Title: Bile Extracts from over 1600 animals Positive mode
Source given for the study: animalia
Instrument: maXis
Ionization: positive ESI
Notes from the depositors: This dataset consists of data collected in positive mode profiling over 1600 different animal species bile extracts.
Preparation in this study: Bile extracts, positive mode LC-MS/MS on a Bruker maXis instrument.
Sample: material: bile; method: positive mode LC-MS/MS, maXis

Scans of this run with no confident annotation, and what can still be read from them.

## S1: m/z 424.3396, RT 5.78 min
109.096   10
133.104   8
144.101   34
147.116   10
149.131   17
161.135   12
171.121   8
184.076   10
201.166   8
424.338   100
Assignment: Tentative composition C25H46NO4+. This scan alone may not settle the call.

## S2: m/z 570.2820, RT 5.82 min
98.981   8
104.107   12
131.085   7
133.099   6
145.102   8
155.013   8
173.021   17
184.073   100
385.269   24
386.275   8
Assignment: Likely the lipid LPS 22:6 (C28H44NO9P, [M+H]+).
Assigned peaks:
m/z 184.073 C5H15NO4P+
m/z 173.021 C3H10O6P+
m/z 145.102 C11H13+
m/z 131.085 C10H11+
m/z 104.107 C5H14NO+

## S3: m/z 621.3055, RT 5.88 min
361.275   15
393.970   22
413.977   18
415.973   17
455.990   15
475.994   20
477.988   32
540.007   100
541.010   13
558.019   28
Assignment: The ion is C29H50O12P+. Some main peaks are unassigned, so the spectrum may be mixed.

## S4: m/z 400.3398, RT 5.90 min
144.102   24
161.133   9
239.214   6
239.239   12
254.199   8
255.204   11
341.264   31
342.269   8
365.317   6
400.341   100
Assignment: The ion is C23H46NO4+.

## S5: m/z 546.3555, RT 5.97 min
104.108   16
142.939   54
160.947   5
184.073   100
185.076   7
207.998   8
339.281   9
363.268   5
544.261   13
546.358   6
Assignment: Likely formula C28H52NO7P ([M+H]+, ion C28H53NO7P+). Class: Glycerophospholipids.
Assigned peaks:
m/z 546.358 precursor
m/z 363.268 C26H35O+
m/z 207.998 C5H7NO6P+
m/z 184.073 C5H15NO4P+
m/z 104.108 C5H14NO+

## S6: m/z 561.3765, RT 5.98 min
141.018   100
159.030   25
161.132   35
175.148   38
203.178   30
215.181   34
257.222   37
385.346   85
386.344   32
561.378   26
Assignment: Tentative composition C33H53O7+.
Assigned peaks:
m/z 561.378 precursor
m/z 385.346 C27H45O+
m/z 203.178 C15H23+
m/z 175.148 C13H19+
m/z 161.132 C12H17+
m/z 159.030 C6H7O5+
m/z 141.018 C6H5O4+

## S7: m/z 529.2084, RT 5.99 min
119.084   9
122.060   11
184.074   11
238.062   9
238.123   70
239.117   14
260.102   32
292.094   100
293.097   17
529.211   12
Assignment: Likely Asperphenamate, O=C(NC(COC(=O)C(Cc1ccccc1)NC(=O)c1ccccc1)Cc1ccccc1)c1ccccc1 (C32H30N2O4, [M+Na]+).
Structure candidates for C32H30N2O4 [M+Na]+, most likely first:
Asperphenamate, O=C(NC(COC(=O)C(Cc1ccccc1)NC(=O)c1ccccc1)Cc1ccccc1)c1ccccc1 86%
something else 14%
Assigned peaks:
m/z 529.211 precursor
m/z 239.117 C15H15N2O+
m/z 238.123 C16H16NO+
m/z 238.062 C16H9NNa+
m/z 184.074 C12H10NO+
m/z 122.060 C7H8NO+
m/z 119.084 C9H11+

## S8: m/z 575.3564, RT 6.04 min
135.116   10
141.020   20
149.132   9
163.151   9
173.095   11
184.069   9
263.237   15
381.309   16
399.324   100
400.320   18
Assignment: Tentative composition C33H51O8+.
Assigned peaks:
m/z 399.324 C27H43O2+
m/z 263.237 C18H31O+
m/z 173.095 C12H13O+
m/z 149.132 C11H17+
m/z 135.116 C10H15+

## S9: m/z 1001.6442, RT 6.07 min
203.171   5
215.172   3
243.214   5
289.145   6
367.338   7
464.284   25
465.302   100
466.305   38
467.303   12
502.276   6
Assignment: Tentative composition C54H97O12S2+. Class: Steroids and steroid derivatives.
Structure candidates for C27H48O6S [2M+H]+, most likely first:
CC(C)C(CCC(C)C1CCC2C3C(O)CC4CC(O)CCC4(C)C3CCC12C)OS(=O)(=O)O 10%
CC(CCCC(C)C1CCC2C3C(O)CC4CC(O)CCC4(C)C3CCC12C)COS(=O)(=O)O (in silico) 7%
something else 83%
Assigned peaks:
m/z 243.214 C15H31S+

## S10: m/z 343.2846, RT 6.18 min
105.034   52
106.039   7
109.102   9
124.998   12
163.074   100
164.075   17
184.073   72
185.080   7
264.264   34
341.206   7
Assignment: Candidate ion formulas, none certain: C20H39O4+ 0.64. The first would be C20H38O4 as [M+H]+. Assuming C20H39O4+: fragment formulas: 109.102 C8H13+, 105.034 C7H5O+. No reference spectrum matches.

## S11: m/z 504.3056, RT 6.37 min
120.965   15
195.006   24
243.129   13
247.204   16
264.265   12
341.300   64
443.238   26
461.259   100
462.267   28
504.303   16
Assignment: Likely the lipid LPE 18:0 (C23H48NO7P, [M+Na]+).
Assigned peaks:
m/z 504.303 precursor
m/z 461.259 C21H43NaO7P+ loss of C2H5N
m/z 264.265 C16H35NNa+

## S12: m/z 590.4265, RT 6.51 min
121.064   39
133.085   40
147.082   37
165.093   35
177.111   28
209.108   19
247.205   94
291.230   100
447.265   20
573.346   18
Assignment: [M+NH4]+ of C31H56O9; a weak lead is CCCCCCCCCc1ccc(OCCOCCOCCOCCOCCOCCOCCOCCO)cc1 or something close to it. Class: Benzene and substituted derivatives.
Structure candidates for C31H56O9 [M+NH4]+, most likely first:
CCCCCCC(C)(C)c1ccc(OCCOCCOCCOCCOCCOCCOCCOCCO)cc1 19%
CCCCCCCCCc1ccc(OCCOCCOCCOCCOCCOCCOCCOCCO)cc1 19%
something else 62%
Assigned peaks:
m/z 291.230 C19H31O2+
m/z 247.205 C17H27O+
m/z 121.064 C8H9O+

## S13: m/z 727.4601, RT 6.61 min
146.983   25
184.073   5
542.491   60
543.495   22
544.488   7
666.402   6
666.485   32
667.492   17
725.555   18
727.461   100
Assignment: Tentative composition C37H68NaO12+. Another ion of the same compound would help confirm this.

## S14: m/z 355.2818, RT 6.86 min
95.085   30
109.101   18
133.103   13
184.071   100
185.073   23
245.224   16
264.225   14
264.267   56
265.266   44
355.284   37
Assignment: Low-mass fragments fit 109.101 C8H13+. Formula: undetermined. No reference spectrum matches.

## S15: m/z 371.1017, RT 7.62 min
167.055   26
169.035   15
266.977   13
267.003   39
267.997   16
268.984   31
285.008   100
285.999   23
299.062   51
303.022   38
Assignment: Likely siloxane background ion. This scan alone may not settle the call.

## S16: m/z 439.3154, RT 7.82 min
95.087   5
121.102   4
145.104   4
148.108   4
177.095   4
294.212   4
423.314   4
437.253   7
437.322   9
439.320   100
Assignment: Tentative composition C27H44NaO3+. Another ion of the same compound would help confirm this.

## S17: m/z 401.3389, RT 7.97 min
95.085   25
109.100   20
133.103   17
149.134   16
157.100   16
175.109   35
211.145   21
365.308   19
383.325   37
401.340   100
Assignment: The ion is C27H45O2+.

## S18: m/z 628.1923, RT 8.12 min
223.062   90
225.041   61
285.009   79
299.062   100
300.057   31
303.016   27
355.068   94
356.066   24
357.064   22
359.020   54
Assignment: Likely siloxane background ion.

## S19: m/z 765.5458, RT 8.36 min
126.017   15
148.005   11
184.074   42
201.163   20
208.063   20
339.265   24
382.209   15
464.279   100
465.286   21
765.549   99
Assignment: Formula: undetermined. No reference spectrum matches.

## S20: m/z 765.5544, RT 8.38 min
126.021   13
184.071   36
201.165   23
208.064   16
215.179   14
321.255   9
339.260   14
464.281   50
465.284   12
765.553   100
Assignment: Likely formula C43H77N2O7P ([M+H]+, ion C43H78N2O7P+). This scan alone may not settle the call.
Assigned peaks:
m/z 765.553 precursor
m/z 215.179 C16H23+
m/z 201.165 C15H21+
m/z 184.071 C5H15NO4P+

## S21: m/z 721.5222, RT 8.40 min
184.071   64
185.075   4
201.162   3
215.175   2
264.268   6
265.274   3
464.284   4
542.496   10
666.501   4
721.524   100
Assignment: A weak lead: SM 36:6;O2, C41H73N2O6P, [M+H]+. This scan alone may not settle the call.
Assigned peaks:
m/z 721.524 precursor
m/z 264.268 C18H34N+
m/z 184.071 C5H15NO4P+

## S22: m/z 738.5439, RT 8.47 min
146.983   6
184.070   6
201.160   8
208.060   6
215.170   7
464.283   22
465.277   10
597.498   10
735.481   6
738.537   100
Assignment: The ion is C42H77NO7P+. This scan alone may not settle the call.

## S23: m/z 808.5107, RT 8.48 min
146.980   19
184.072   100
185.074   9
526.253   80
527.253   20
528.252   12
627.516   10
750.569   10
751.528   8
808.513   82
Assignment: Likely formula C44H74NO10P ([M+H]+, ion C44H75NO10P+). Class: Glycerophospholipids.
Assigned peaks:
m/z 808.513 precursor
m/z 627.516 C37H71O7+
m/z 526.253 C26H41NO8P+
m/z 184.072 C5H15NO4P+

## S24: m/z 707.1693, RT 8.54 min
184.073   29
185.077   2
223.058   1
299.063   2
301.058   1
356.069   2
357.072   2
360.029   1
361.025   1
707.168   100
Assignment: Likely siloxane background ion. This scan alone may not settle the call.

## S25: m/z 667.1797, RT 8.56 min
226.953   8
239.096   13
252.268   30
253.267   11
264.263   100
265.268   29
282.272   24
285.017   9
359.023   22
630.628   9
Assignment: Likely siloxane background ion. This scan alone may not settle the call.

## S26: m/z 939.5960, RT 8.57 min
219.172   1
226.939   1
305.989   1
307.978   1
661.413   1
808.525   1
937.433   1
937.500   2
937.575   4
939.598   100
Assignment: Tentative composition C51H88O13P+. This scan alone may not settle the call.

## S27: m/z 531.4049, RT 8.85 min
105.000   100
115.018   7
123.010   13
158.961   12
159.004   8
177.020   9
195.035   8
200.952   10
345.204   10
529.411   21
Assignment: Tentative composition C30H59O5S+.
Structure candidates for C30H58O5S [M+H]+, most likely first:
Didodecyl 3,3'-sulphinylbispropionate, CCCCCCCCCCCCOC(=O)CC[S+]([O-])CCC(=O)OCCCCCCCCCCCC 29%
something else 71%
Assigned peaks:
m/z 177.020 C6H9O4S+
m/z 123.010 C3H7O3S+
m/z 105.000 C3H5O2S+

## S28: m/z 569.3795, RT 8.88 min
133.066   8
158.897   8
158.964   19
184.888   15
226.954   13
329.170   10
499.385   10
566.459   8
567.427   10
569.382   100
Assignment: The ion is C33H54NaO6+. Another ion of the same compound would help confirm this.

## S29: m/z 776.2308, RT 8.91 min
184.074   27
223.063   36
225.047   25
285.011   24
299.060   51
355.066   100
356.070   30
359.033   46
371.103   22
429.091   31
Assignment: Likely siloxane background ion.

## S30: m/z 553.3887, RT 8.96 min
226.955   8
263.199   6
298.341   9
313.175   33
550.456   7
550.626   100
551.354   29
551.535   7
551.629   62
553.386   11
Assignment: Tentative composition C30H58NaO5S+. This scan alone may not settle the call. Some main peaks are unassigned, so the spectrum may be mixed.

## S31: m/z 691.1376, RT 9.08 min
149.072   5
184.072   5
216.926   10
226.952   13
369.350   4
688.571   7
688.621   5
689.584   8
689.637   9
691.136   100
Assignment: Likely inorganic or metal-containing ion. This scan alone may not settle the call.

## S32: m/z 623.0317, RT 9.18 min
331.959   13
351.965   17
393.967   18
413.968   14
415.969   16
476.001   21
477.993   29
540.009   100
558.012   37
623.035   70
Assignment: Formula: undetermined. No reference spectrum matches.

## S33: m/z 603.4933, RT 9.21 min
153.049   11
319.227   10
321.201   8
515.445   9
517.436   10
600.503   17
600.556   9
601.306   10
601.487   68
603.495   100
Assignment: The ion is C36H68NaO5+. This scan alone may not settle the call.

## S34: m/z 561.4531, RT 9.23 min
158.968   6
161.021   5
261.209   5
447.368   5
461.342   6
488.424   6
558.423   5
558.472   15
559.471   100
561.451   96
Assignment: Tentative composition C33H62NaO5+. This scan alone may not settle the call.
